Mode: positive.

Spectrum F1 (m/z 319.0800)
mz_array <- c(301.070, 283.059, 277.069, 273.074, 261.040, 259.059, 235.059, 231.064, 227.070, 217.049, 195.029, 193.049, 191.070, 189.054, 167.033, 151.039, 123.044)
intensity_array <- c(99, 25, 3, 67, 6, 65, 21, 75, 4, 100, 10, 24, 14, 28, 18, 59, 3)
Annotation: Tentative composition C16H15O7+. It comes off at 20.0 min.
Fragment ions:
301.070 C16H13O6+ (loss of H2O)
283.059 C16H11O5+ (loss of 2 H2O)
273.074 C15H13O5+ (loss of CH2O2)
261.040 C13H9O6+ (loss of C3H6O)
259.059 C14H11O5+ (loss of C2H4O2)
235.059 C12H11O5+ (loss of C4H4O2)
231.064 C13H11O4+ (loss of C3H4O3)
217.049 C12H9O4+ (loss of C4H6O3)
195.029 C9H7O5+ (loss of C7H8O2)
193.049 C10H9O4+ (loss of C6H6O3)
191.070 C11H11O3+ (loss of C5H4O4)
189.054 C11H9O3+ (loss of C5H6O4)
167.033 C8H7O4+ (loss of C8H8O3)
151.039 C8H7O3+ (loss of C8H8O4)

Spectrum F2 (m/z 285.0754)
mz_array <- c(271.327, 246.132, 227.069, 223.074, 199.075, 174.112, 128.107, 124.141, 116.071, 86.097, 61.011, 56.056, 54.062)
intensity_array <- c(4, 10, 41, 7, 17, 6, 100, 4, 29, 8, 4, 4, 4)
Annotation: Composition C16H13O5+; not identified further. A better scan would help confirm this. Much of the strong signal is not assigned to this ion. It comes off at 19.9 min.

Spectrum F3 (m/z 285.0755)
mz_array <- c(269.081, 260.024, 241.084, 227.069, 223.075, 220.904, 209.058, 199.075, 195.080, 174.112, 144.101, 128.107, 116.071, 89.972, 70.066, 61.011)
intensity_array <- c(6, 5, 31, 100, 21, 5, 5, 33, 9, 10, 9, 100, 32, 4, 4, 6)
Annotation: Composition C16H13O5+; not identified further. A better scan would help confirm this. It comes off at 19.9 min.

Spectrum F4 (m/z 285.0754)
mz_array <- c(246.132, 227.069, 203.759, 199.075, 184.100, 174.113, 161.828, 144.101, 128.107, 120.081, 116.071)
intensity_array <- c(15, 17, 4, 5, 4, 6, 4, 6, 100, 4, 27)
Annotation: Composition C16H13O5+; not identified further. A better scan would help confirm this. Much of the strong signal is not assigned to this ion. It comes off at 19.9 min.

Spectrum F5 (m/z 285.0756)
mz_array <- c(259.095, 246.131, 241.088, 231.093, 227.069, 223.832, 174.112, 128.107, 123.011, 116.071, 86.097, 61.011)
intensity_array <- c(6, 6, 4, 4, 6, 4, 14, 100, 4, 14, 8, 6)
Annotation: Tentative composition C16H13O5+. A better scan would help confirm this. Much of the strong signal is not assigned to this ion. It comes off at 20.0 min.

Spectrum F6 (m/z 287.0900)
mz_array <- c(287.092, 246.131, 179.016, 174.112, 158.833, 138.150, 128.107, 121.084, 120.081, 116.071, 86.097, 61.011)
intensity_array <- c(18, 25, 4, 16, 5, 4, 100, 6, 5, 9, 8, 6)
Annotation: Fragments with one fitting formula: 120.081 C8H10N+, 116.071 C5H10NO2+, 86.097 C5H12N+. No confident formula. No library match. It comes off at 20.1 min.

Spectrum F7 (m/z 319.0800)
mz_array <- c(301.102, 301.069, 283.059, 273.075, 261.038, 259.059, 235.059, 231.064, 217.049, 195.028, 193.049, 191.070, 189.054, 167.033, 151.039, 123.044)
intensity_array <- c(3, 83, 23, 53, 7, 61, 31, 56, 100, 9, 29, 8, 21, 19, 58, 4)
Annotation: Tentative composition C16H15O7+. It comes off at 20.1 min.
Fragment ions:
301.069 C16H13O6+ (loss of H2O)
283.059 C16H11O5+ (loss of 2 H2O)
273.075 C15H13O5+ (loss of CH2O2)
261.038 C13H9O6+ (loss of C3H6O)
259.059 C14H11O5+ (loss of C2H4O2)
235.059 C12H11O5+ (loss of C4H4O2)
231.064 C13H11O4+ (loss of C3H4O3)
217.049 C12H9O4+ (loss of C4H6O3)
195.028 C9H7O5+ (loss of C7H8O2)
193.049 C10H9O4+ (loss of C6H6O3)
191.070 C11H11O3+ (loss of C5H4O4)
189.054 C11H9O3+ (loss of C5H6O4)
167.033 C8H7O4+ (loss of C8H8O3)
151.039 C8H7O3+ (loss of C8H8O4)

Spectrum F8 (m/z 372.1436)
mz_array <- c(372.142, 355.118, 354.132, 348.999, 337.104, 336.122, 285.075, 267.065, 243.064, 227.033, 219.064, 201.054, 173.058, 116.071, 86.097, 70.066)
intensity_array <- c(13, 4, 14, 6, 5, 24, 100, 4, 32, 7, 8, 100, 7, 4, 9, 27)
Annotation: Likely formula C20H21NO6 ([M+H]+, ion C20H22NO6+). It comes off at 20.0 min.
Fragment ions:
372.142 C20H22NO6+ (precursor)
355.118 C20H19O6+ (loss of NH3)
354.132 C20H20NO5+ (loss of H2O)
336.122 C20H18NO4+ (loss of 2 H2O)
285.075 C16H13O5+ (loss of C4H9NO)
243.064 C14H11O4+ (loss of C6H11NO2)
227.033 C13H7O4+ (loss of C7H15NO2)
219.064 C12H11O4+ (loss of C8H11NO2)
201.054 C12H9O3+ (loss of C8H13NO3)
116.071 C5H10NO2+
86.097 C5H12N+
70.066 C4H8N+

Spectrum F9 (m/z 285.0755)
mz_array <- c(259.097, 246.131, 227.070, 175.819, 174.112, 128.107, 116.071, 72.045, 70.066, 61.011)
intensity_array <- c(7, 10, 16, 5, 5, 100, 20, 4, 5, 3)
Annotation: Tentative composition C16H13O5+. A better scan would help confirm this. Much of the strong signal is not assigned to this ion. It comes off at 20.0 min.

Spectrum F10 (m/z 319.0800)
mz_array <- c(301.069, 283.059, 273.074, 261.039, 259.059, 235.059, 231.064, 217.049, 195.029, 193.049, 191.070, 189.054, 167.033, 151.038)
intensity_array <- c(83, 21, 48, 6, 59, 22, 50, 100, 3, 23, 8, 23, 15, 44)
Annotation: Tentative composition C16H15O7+. It comes off at 20.1 min.
Fragment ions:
301.069 C16H13O6+ (loss of H2O)
283.059 C16H11O5+ (loss of 2 H2O)
273.074 C15H13O5+ (loss of CH2O2)
261.039 C13H9O6+ (loss of C3H6O)
259.059 C14H11O5+ (loss of C2H4O2)
235.059 C12H11O5+ (loss of C4H4O2)
231.064 C13H11O4+ (loss of C3H4O3)
217.049 C12H9O4+ (loss of C4H6O3)
193.049 C10H9O4+ (loss of C6H6O3)
191.070 C11H11O3+ (loss of C5H4O4)
189.054 C11H9O3+ (loss of C5H6O4)
167.033 C8H7O4+ (loss of C8H8O3)
151.038 C8H7O3+ (loss of C8H8O4)

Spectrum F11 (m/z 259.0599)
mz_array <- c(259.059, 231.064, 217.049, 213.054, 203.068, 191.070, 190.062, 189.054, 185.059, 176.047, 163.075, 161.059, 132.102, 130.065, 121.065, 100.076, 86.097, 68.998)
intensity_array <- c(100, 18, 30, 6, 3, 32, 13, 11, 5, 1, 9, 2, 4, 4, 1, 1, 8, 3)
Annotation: Losses from the precursor: CO to 231.064, C2H2O to 217.049, CH2O2 to 213.054, C2H2O3 to 185.059. No confident formula. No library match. It comes off at 20.0 min.

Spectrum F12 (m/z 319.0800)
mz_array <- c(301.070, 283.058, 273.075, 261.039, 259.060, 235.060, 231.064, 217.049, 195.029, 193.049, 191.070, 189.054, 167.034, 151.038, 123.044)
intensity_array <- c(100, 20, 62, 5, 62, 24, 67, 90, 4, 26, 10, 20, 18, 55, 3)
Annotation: Tentative composition C16H15O7+. It comes off at 20.0 min.
Fragment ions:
301.070 C16H13O6+ (loss of H2O)
283.058 C16H11O5+ (loss of 2 H2O)
273.075 C15H13O5+ (loss of CH2O2)
261.039 C13H9O6+ (loss of C3H6O)
259.060 C14H11O5+ (loss of C2H4O2)
235.060 C12H11O5+ (loss of C4H4O2)
231.064 C13H11O4+ (loss of C3H4O3)
217.049 C12H9O4+ (loss of C4H6O3)
195.029 C9H7O5+ (loss of C7H8O2)
193.049 C10H9O4+ (loss of C6H6O3)
191.070 C11H11O3+ (loss of C5H4O4)
189.054 C11H9O3+ (loss of C5H6O4)
167.034 C8H7O4+ (loss of C8H8O3)
151.038 C8H7O3+ (loss of C8H8O4)

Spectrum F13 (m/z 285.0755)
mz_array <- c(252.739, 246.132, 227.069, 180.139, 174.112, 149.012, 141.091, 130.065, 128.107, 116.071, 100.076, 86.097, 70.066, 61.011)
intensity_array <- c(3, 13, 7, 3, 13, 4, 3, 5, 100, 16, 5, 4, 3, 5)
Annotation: Tentative composition C16H13O5+. A better scan would help confirm this. Much of the strong signal is not assigned to this ion. It comes off at 20.0 min.

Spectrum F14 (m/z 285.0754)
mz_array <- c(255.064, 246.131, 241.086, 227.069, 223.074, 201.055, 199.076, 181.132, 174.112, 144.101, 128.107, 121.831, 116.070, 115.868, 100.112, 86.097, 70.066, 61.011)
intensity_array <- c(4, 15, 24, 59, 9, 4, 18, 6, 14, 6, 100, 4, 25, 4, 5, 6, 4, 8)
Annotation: Composition C16H13O5+; not identified further. A better scan would help confirm this. Much of the strong signal is not assigned to this ion. It comes off at 19.9 min.

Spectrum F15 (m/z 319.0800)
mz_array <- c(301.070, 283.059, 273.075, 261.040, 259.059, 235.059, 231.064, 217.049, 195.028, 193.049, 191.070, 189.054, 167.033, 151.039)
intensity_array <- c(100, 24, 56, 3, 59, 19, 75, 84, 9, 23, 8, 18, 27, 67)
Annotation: Tentative composition C16H15O7+. It comes off at 20.0 min.
Fragment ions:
301.070 C16H13O6+ (loss of H2O)
283.059 C16H11O5+ (loss of 2 H2O)
273.075 C15H13O5+ (loss of CH2O2)
259.059 C14H11O5+ (loss of C2H4O2)
235.059 C12H11O5+ (loss of C4H4O2)
231.064 C13H11O4+ (loss of C3H4O3)
217.049 C12H9O4+ (loss of C4H6O3)
195.028 C9H7O5+ (loss of C7H8O2)
193.049 C10H9O4+ (loss of C6H6O3)
191.070 C11H11O3+ (loss of C5H4O4)
189.054 C11H9O3+ (loss of C5H6O4)
167.033 C8H7O4+ (loss of C8H8O3)
151.039 C8H7O3+ (loss of C8H8O4)

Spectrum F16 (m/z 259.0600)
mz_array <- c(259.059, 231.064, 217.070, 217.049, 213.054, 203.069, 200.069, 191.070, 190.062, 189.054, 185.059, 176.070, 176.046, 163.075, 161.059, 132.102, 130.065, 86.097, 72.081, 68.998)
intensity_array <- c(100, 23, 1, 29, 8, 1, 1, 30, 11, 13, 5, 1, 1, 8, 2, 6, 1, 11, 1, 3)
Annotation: Losses from the precursor: CO to 231.064, C2H2O to 217.049, CH2O2 to 213.054, C2H2O3 to 185.059. No confident formula. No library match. It comes off at 19.9 min.

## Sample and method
Sample origin: Streptomyces coelicolor
MS platform: Diones UltiMate 3000
Preparation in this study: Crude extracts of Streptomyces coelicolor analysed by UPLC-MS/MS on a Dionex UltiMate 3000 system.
Project: Streptomyces data August 2019
MassIVE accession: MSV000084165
